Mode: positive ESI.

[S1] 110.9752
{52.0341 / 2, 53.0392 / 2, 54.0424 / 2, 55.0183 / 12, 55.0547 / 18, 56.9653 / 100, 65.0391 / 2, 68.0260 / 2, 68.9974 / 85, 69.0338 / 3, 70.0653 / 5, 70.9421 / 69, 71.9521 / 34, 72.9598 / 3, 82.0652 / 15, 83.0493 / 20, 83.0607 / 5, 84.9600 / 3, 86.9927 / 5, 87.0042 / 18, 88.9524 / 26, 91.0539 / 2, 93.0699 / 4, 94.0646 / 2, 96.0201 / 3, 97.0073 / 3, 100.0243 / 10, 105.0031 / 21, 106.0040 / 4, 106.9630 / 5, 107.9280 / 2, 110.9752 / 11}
Likely inorganic or metal-containing ion. (p = 0.80). Elutes at 21 s.

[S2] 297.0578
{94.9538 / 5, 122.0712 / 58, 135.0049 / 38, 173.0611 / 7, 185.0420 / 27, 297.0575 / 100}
Ion formula probably C11H14NaO8+. Elutes at 22 s.

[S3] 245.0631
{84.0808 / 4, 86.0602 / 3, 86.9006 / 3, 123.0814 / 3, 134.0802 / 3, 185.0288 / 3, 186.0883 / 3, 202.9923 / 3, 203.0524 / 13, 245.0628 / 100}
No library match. No confident formula. Precursor loses C2H2O to 203.0524. Fragments with one fitting formula: 86.0602 C4H8NO+. Elutes at 19 s.

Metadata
Sample origin: Homo sapiens
Instrument: Q Exactive
Preparation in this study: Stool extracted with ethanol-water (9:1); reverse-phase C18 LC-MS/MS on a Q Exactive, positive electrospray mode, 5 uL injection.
This injection: time: visit 2; extract: ethanol-water (9:1); material: stool; treatment: sleep restriction/sleep loss; method: C18 reverse phase, positive mode, Q Exactive
Title: ONR Primary - Stool
Accession: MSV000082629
